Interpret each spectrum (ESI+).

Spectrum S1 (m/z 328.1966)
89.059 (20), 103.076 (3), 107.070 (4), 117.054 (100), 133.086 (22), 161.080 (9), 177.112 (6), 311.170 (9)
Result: Candidate ion formulas, none certain: C13H30NO8+, score 0.90. If right, neutral C13H26O8, [M+NH4]+. Under C13H30NO8+: fragments: 311.170 C13H27O8+, 177.112 C8H17O4+, 161.080 C7H13O4+, 133.086 C6H13O3+, 117.054 C5H9O3+, 107.070 C4H11O3+, 89.059 C4H9O2+. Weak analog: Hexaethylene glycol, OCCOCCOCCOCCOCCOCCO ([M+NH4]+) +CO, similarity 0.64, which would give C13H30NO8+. RT = 3.4 min

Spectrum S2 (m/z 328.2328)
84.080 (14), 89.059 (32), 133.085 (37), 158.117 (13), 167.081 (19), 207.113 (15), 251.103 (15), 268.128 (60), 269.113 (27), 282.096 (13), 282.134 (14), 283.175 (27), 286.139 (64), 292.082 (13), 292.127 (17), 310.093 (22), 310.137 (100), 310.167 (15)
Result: Best ion formula, uncertain: C14H34NO7+. A better scan would help confirm this. RT = 2.3 min

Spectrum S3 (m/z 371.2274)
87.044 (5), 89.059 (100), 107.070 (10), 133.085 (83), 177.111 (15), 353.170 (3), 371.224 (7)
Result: [M+H]+ of C16H34O9; best candidate, uncertain: Octaethylene glycol, OCCOCCOCCOCCOCCOCCOCCOCCO. Class: Organooxygen compounds. Confidence 0.57. RT = 3.2 min.
Ranked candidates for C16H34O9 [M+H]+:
57% Octaethylene glycol, OCCOCCOCCOCCOCCOCCOCCOCCO
43% something else
Peak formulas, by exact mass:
87.044 = C4H7O2+
89.059 = C4H9O2+
107.070 = C4H11O3+
133.085 = C6H13O3+
177.111 = C8H17O4+
371.224 = C16H35O9+ (precursor)

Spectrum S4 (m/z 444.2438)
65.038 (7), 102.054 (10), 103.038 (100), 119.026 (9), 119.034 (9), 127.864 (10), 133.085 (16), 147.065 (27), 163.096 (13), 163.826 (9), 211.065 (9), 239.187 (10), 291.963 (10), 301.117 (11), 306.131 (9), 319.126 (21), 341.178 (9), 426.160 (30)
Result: C18H38NO11+; most likely C18H34O11 as [M+NH4]+. No structure assigned. Confidence 0.87. RT = 3.3 min.
Ranked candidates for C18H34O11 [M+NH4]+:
12% CC(=O)OCCOCCOCCOCCOCCOCCOCCOCC(=O)O
88% something else
Peak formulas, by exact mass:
65.038 = C5H5+
103.038 = C4H7O3+
119.034 = C4H7O4+
133.085 = C6H13O3+
147.065 = C6H11O4+
163.096 = C7H15O4+
341.178 = C14H29O9+

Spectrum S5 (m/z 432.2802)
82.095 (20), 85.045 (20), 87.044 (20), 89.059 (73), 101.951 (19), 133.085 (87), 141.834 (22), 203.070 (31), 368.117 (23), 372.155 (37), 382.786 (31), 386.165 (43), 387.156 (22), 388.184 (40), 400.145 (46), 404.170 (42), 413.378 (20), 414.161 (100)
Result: Ion formula C18H42NO10+; adduct and structure open. A better scan would help confirm this. RT = 3.2 min

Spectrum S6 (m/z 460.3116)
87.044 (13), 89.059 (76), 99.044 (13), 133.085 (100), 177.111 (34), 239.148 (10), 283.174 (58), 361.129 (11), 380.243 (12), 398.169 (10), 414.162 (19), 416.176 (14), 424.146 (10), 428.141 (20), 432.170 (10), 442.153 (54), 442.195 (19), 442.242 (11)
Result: C20H46NO10+; most likely C20H42O10 as [M+NH4]+. No structure assigned. A better scan would help confirm this. Confidence 0.82. RT = 3.2 min.
Ranked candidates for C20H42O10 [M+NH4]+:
15% PEG-10EO, CCOCCOCCOCCOCCOCCOCCOCCOCCOCCO
4% OCCOCCOCCOCCOCCCCOCCOCCOCCOCCO
3% OCCOCCOCCOCCCCOCCOCCOCCOCCOCCO (in silico)
78% something else
Peak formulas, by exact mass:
87.044 = C4H7O2+
89.059 = C4H9O2+
99.044 = C5H7O2+
133.085 = C6H13O3+
177.111 = C8H17O4+
239.148 = C10H23O6+
283.174 = C12H27O7+

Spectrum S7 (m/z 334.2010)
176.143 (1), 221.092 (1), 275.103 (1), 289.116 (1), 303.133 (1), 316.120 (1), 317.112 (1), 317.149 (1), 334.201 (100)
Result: Ion formula C19H28NO4+; adduct and structure open. A better scan would help confirm this. RT = 3.1 min

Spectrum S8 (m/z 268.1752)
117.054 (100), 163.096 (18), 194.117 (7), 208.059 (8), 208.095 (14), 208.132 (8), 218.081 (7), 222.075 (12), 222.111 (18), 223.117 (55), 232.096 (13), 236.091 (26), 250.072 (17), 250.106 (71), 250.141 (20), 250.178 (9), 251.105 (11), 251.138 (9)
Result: C11H26NO6+; most likely C11H22O6 as [M+NH4]+. No structure assigned. A better scan would help confirm this. Confidence 0.76. RT = 2.5 min.
Peak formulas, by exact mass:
117.054 = C5H9O3+
163.096 = C7H15O4+
223.117 = C9H19O6+

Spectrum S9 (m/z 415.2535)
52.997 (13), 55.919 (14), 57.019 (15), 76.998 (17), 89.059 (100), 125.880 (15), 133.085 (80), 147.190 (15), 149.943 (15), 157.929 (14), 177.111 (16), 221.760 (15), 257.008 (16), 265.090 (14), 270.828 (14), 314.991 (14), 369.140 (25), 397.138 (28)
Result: Likely Nonaethylene glycol, OCCOCCOCCOCCOCCOCCOCCOCCOCCO (C18H38O10, [M+H]+). RT = 3.1 min

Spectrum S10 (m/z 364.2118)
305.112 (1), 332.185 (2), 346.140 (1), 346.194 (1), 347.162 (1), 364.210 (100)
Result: Ion formula C20H30NO5+; adduct and structure open. A better scan would help confirm this. RT = 2.8 min

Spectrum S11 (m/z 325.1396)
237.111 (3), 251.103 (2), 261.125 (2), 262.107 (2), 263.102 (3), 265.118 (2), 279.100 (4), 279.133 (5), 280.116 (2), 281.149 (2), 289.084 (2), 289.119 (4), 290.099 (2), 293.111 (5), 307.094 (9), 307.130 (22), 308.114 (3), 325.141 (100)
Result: Neutral losses: CH4O to 293.111, 2 H2O to 289.119, CH2O2 to 279.133, C2H4O2 to 265.118. RT = 1.8 min

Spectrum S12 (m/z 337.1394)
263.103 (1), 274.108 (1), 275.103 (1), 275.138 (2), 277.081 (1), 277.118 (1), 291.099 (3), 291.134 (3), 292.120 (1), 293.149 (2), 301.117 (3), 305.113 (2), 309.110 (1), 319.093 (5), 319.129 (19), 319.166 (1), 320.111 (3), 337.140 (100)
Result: Best ion formula, uncertain: C16H21N2O6+. Confidence 0.85. RT = 1.8 min.
Peak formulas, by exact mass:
275.138 = C15H19N2O3+
277.081 = C13H13N2O5+
277.118 = C14H17N2O4+
293.149 = C15H21N2O4+
301.117 = C16H17N2O4+
305.113 = C15H17N2O5+
319.129 = C16H19N2O5+
320.111 = C16H18NO6+
337.140 = C16H21N2O6+ (precursor)

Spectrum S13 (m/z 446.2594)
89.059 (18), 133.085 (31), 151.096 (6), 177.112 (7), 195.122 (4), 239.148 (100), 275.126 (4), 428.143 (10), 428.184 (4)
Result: Fragments with one fitting formula: 151.096 C6H15O4+, 133.085 C6H13O3+, 89.059 C4H9O2+. Candidate ion formulas, none certain: C18H40NO11+, score 0.44. RT = 2.1 min

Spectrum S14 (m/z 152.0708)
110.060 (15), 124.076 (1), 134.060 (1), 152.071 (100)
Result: Likely Acetaminophen, CC(=O)Nc1ccc(O)cc1 (C8H9NO2, [M+H]+). Confidence 0.89. RT = 1.8 min.
Ranked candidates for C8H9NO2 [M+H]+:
89% Acetaminophen, CC(=O)Nc1ccc(O)cc1
11% something else
Peak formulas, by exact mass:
110.060 = C6H8NO+
124.076 = C7H10NO+
134.060 = C8H8NO+
152.071 = C8H10NO2+ (precursor)

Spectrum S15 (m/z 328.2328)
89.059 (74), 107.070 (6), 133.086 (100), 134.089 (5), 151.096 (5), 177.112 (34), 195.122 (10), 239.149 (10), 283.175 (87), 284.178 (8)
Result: [M+NH4]+ of C14H30O7; best candidate, uncertain: CCOCCOCCOCCOCCOCCOCCO. Class: Organooxygen compounds. Confidence 0.62. RT = 2.6 min.
Ranked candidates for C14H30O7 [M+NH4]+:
62% CCOCCOCCOCCOCCOCCOCCO
38% something else
Peak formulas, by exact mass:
89.059 = C4H9O2+
107.070 = C4H11O3+
133.086 = C6H13O3+
151.096 = C6H15O4+
177.112 = C8H17O4+
195.122 = C8H19O5+
239.149 = C10H23O6+
283.175 = C12H27O7+

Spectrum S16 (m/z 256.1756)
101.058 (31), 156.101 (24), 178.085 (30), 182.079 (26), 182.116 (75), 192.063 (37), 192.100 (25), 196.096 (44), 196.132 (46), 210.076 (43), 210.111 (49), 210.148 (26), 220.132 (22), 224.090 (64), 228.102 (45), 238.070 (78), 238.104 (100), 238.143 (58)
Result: Best ion formula, uncertain: C10H26NO6+. This ion alone may not settle the call. RT = 2.2 min

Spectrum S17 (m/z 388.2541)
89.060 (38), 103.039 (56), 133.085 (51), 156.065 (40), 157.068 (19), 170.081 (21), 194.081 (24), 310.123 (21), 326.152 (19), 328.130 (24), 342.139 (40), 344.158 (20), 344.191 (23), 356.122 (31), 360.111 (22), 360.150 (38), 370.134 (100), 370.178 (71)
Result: Best ion formula, uncertain: C16H38NO9+. A better scan would help confirm this. RT = 3.0 min

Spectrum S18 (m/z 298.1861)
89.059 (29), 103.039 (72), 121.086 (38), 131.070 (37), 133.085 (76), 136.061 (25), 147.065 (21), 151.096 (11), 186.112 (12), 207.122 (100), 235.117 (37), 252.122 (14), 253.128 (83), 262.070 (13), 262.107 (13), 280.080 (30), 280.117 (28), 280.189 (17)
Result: C12H28NO7+; most likely C12H24O7 as [M+NH4]+. No structure assigned. Confidence 0.80. RT = 2.2 min.
Ranked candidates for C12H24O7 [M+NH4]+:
26% CCOC(=O)COCCOCCOCCOCCO
74% something else
Peak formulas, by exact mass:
89.059 = C4H9O2+
103.039 = C4H7O3+
121.086 = C5H13O3+
131.070 = C6H11O3+
133.085 = C6H13O3+
147.065 = C6H11O4+
151.096 = C6H15O4+
186.112 = C9H16NO3+
207.122 = C9H19O5+
235.117 = C10H19O6+
253.128 = C10H21O7+

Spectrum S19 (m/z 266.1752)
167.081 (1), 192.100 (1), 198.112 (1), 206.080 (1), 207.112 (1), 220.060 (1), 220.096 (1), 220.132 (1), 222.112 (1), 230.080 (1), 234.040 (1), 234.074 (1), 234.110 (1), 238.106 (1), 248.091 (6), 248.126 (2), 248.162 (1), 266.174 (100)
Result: Best ion formula, uncertain: C15H24NO3+. A better scan would help confirm this. RT = 2.0 min

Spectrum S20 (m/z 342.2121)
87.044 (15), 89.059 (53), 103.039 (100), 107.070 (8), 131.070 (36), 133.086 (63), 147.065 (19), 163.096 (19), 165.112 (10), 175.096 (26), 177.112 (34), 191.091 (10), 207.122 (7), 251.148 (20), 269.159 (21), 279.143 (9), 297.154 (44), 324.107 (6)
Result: [M+NH4]+ of C14H28O8; a weak lead is CCOC(=O)COCCOCCOCCOCCOCCO or something close to it. Confidence 0.51. RT = 2.7 min.
Ranked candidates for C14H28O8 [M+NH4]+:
42% CCOC(=O)COCCOCCOCCOCCOCCO
58% something else
Peak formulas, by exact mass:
87.044 = C4H7O2+
89.059 = C4H9O2+
103.039 = C4H7O3+
107.070 = C4H11O3+
131.070 = C6H11O3+
133.086 = C6H13O3+
147.065 = C6H11O4+
163.096 = C7H15O4+
165.112 = C7H17O4+
175.096 = C8H15O4+
177.112 = C8H17O4+
207.122 = C9H19O5+
251.148 = C11H23O6+
269.159 = C11H25O7+
279.143 = C12H23O7+
297.154 = C12H25O8+

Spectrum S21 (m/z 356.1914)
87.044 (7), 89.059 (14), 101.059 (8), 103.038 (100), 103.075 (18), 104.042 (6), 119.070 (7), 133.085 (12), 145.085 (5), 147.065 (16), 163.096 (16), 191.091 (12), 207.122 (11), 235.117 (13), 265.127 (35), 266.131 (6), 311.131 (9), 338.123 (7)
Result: C14H30NO9+; most likely C14H26O9 as [M+NH4]+. No structure assigned. Confidence 0.77. RT = 2.7 min.
Ranked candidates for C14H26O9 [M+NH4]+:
21% CCOC(=O)COCCOCCOCCOCCOCC(=O)O
79% something else
Peak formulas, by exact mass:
87.044 = C4H7O2+
89.059 = C4H9O2+
101.059 = C5H9O2+
103.038 = C4H7O3+
103.075 = C5H11O2+
119.070 = C5H11O3+
133.085 = C6H13O3+
145.085 = C7H13O3+
147.065 = C6H11O4+
163.096 = C7H15O4+
191.091 = C8H15O5+
207.122 = C9H19O5+
235.117 = C10H19O6+
265.127 = C11H21O7+

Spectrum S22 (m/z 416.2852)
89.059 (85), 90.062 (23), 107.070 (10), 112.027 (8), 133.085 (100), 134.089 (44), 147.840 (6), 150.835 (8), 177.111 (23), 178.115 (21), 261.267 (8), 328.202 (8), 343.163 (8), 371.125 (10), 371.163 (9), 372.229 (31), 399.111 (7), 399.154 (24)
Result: C18H42NO9+; most likely C18H38O9 as [M+NH4]+. No structure assigned. Class: Organooxygen compounds. Confidence 0.76. RT = 3.2 min.
Ranked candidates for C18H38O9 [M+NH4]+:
48% 3,6,9,12,15,18,21,24-octaoxahexacosan-1-ol, CCOCCOCCOCCOCCOCCOCCOCCOCCO
6% OCCOCCOCCOCCCCOCCOCCOCCOCCO
46% something else
Peak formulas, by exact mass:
89.059 = C4H9O2+
107.070 = C4H11O3+
133.085 = C6H13O3+
177.111 = C8H17O4+

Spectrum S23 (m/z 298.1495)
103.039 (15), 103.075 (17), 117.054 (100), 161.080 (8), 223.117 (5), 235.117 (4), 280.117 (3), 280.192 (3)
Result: [M+NH4]+ of C11H20O8; best candidate, uncertain: COC(=O)COCCOCCOCCOCC(=O)O. Class: Carboxylic acids and derivatives. Confidence 0.57. RT = 3.1 min.
Ranked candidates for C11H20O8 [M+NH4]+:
57% COC(=O)COCCOCCOCCOCC(=O)O
43% something else
Peak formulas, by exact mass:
103.039 = C4H7O3+
103.075 = C5H11O2+
117.054 = C5H9O3+
161.080 = C7H13O4+
223.117 = C9H19O6+
235.117 = C10H19O6+

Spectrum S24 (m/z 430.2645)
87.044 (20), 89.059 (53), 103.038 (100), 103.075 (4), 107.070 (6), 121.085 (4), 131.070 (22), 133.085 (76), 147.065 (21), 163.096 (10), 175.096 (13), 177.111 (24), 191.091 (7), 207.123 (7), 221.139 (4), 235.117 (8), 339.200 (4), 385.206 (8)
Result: [M+NH4]+ of C18H36O10; best candidate, uncertain: CCOC(=O)COCCOCCOCCOCCOCCOCCOCCO. Class: Carboxylic acids and derivatives. Confidence 0.68. RT = 3.3 min.
Ranked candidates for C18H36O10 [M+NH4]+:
68% CCOC(=O)COCCOCCOCCOCCOCCOCCOCCO
5% COC(=O)CCOCCOCCOCCOCCOCCOCCOCCO
27% something else
Peak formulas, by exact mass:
87.044 = C4H7O2+
89.059 = C4H9O2+
103.038 = C4H7O3+
103.075 = C5H11O2+
107.070 = C4H11O3+
121.085 = C5H13O3+
131.070 = C6H11O3+
133.085 = C6H13O3+
147.065 = C6H11O4+
163.096 = C7H15O4+
175.096 = C8H15O4+
177.111 = C8H17O4+
191.091 = C8H15O5+
207.123 = C9H19O5+
235.117 = C10H19O6+
385.206 = C16H33O10+

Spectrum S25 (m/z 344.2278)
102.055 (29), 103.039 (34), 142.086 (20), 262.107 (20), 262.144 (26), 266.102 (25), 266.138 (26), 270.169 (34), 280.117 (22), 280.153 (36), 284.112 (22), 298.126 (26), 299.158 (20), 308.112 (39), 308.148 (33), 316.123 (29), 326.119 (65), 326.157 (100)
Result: Best ion formula, uncertain: C14H34NO8+. A better scan would help confirm this. RT = 2.7 min

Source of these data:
Source given for the study: environmental samples
Acquired on: LTQ Orbitrap Elite
Material: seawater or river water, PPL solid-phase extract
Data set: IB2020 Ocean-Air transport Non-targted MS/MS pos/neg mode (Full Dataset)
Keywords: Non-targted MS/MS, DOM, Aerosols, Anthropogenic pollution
